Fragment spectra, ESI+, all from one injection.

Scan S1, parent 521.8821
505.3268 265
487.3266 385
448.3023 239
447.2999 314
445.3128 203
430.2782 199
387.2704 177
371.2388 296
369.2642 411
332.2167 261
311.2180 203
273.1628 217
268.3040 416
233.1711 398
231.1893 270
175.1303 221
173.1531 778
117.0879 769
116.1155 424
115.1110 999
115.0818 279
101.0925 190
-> Fragments with one fitting formula: 173.1531 C10H21O2+, 115.1110 C7H15O+. tR 390 s.

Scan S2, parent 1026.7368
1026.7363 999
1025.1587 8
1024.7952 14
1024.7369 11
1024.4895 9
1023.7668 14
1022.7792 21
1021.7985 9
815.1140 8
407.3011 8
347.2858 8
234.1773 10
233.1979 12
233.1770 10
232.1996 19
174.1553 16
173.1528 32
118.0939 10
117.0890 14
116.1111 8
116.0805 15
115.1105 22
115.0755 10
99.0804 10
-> Fragments with one fitting formula: 173.1528 C10H21O2+, 115.0755 C6H11O2+, 99.0804 C6H11O+. tR 394 s.

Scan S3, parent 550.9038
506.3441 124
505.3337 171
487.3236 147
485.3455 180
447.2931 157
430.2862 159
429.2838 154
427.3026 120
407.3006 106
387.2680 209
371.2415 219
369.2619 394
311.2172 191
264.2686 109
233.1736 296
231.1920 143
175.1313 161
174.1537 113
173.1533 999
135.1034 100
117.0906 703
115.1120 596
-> Fragments with one fitting formula: 173.1533 C10H21O2+, 117.0906 C6H13O2+. tR 403 s.

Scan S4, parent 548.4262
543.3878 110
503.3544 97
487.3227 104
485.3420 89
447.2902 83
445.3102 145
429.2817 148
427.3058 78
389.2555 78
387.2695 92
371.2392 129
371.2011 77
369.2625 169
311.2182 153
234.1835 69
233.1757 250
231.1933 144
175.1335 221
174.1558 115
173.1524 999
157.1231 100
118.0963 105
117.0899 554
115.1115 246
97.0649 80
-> Fragments with one fitting formula: 115.1115 C7H15O+, 97.0649 C6H9O+. tR 403 s.

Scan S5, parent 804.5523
804.5516 221 C46H79NO8P+ precursor
749.4980 42
748.5002 62
747.4913 228 C43H72O8P+ loss of C3H7N
746.4737 139 C42H69NO8P+ loss of C4H10
745.4737 210
624.5111 83
623.4983 273 C34H72O7P+
622.6119 42
622.4894 147
621.4827 428 C34H70O7P+
621.3958 37
601.5306 130
600.4991 43
599.5042 83
384.7424 32
313.2744 84
239.2376 71
229.1881 36
185.0717 43
184.0726 999 C5H15NO4P+
180.1206 33
164.9929 97
163.1489 72
146.9808 732
123.1183 33
104.1089 34
86.0956 37
-> Ion C46H79NO8P+, likely [M+H]+ of C46H78NO8P; structure open. Likely class: Glycerophospholipids. A better scan would help confirm this. tR 415 s.

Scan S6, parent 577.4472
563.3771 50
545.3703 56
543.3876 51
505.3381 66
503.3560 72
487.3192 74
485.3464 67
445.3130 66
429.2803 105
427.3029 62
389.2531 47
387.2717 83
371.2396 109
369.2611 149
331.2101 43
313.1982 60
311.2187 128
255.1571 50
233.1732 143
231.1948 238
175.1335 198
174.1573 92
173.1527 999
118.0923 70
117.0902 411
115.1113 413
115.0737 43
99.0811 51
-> Fragments with one fitting formula: 173.1527 C10H21O2+, 117.0902 C6H13O2+, 115.1113 C7H15O+. Candidate ion formulas, none certain: C35H61O6+, score 0.16. tR 416 s.

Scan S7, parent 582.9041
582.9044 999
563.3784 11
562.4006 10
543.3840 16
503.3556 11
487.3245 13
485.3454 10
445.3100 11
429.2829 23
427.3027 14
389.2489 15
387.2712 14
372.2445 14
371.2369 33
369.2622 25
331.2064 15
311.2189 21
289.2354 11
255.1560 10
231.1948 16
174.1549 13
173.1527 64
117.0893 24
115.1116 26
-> Fragments with one fitting formula: 173.1527 C10H21O2+, 115.1116 C7H15O+. tR 416 s.

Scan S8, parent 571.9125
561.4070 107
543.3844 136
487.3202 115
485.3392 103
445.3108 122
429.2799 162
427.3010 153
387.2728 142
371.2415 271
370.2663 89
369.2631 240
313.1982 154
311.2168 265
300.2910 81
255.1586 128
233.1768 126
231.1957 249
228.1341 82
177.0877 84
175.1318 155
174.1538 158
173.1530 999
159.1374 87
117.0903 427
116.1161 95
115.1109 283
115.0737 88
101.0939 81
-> Fragments with one fitting formula: 173.1530 C10H21O2+, 159.1374 C9H19O2+, 117.0903 C6H13O2+, 115.1109 C7H15O+. tR 417 s.

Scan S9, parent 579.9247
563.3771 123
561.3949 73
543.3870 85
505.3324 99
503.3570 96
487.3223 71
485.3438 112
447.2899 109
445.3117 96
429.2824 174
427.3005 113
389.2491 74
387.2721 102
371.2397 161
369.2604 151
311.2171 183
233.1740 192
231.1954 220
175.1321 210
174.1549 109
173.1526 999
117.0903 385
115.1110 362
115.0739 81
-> Fragments with one fitting formula: 173.1526 C10H21O2+, 117.0903 C6H13O2+, 115.1110 C7H15O+. tR 417 s.

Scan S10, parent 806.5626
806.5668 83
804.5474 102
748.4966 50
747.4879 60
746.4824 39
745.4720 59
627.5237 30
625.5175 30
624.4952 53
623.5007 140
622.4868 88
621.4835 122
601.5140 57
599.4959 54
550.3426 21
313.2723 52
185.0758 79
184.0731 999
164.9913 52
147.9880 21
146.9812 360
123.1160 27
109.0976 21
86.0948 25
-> Tentative composition C46H79NO8P+. What was isolated is the M+2 isotope of that ion. tR 419 s.

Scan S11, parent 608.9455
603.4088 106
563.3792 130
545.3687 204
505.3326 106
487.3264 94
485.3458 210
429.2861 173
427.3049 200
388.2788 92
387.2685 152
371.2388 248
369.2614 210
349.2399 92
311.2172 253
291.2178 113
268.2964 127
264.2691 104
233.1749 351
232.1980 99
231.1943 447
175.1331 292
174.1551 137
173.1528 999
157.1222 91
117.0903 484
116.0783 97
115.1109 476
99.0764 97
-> Fragments with one fitting formula: 173.1528 C10H21O2+, 157.1222 C9H17O2+, 117.0903 C6H13O2+. tR 424 s.

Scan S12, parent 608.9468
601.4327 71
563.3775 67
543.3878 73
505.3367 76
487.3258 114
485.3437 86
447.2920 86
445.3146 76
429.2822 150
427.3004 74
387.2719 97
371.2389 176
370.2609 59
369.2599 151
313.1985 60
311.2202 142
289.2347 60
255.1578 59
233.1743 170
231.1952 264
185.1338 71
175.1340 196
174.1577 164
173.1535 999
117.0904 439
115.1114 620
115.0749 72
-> Fragments with one fitting formula: 173.1535 C10H21O2+, 117.0904 C6H13O2+, 115.1114 C7H15O+, 115.0749 C6H11O2+. tR 427 s.

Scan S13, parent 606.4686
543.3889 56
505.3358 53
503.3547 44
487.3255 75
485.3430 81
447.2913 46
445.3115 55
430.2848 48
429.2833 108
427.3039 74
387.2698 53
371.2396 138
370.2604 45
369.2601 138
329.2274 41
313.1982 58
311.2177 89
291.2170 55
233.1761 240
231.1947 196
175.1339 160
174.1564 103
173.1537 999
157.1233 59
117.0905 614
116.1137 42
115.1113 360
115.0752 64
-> Fragments with one fitting formula: 117.0905 C6H13O2+, 115.1113 C7H15O+, 115.0752 C6H11O2+. tR 427 s.

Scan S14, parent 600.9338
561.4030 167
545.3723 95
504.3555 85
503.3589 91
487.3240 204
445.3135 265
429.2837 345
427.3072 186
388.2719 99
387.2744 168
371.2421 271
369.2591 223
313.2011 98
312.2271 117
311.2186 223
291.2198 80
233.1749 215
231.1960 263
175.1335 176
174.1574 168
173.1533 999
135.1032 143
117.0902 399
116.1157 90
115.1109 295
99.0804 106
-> Fragments with one fitting formula: 173.1533 C10H21O2+, 117.0902 C6H13O2+, 115.1109 C7H15O+, 99.0804 C6H11O+. tR 427 s.

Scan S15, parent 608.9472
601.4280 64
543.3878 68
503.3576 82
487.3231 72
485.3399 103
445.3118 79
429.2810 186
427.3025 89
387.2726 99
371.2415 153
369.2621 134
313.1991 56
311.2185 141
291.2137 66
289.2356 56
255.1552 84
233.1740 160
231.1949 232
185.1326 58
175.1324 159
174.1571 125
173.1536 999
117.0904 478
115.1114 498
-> Fragments with one fitting formula: 173.1536 C10H21O2+, 117.0904 C6H13O2+, 115.1114 C7H15O+. tR 429 s.

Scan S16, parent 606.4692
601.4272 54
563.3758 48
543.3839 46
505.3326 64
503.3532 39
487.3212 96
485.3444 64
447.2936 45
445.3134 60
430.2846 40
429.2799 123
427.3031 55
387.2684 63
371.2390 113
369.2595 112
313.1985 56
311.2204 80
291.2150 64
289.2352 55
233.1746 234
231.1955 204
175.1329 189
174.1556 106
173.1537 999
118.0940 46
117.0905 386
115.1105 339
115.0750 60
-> Fragments with one fitting formula: 117.0905 C6H13O2+, 115.0750 C6H11O2+. tR 429 s.

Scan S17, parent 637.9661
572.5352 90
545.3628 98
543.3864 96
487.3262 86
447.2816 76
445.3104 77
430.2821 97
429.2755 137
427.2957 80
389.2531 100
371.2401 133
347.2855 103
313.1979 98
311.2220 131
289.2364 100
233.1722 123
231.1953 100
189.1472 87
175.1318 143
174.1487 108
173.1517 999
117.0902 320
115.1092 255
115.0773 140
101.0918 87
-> Fragments with one fitting formula: 174.1487 C9H20NO2+, 117.0902 C6H13O2+. tR 435 s.

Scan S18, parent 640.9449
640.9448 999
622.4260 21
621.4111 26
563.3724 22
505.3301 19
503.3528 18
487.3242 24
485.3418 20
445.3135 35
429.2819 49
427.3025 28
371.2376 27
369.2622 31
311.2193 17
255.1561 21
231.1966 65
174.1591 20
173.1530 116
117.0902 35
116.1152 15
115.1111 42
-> Fragments with one fitting formula: 173.1530 C10H21O2+, 117.0902 C6H13O2+, 115.1111 C7H15O+. tR 437 s.

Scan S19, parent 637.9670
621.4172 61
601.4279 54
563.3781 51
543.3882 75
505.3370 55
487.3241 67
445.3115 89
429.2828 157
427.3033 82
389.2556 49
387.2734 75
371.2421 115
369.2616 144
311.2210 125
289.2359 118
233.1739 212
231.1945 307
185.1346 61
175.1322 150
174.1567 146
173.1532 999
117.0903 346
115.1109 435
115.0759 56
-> Fragments with one fitting formula: 173.1532 C10H21O2+, 117.0903 C6H13O2+. tR 438 s.

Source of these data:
Species: Mus musculus
Mass spectrometer: impact
Sample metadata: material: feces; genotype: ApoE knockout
Dataset: ApoE-Knockout Mice Hypoxia Antibiotics
Tags: Fecal, Mouse, Hypoxia
Repository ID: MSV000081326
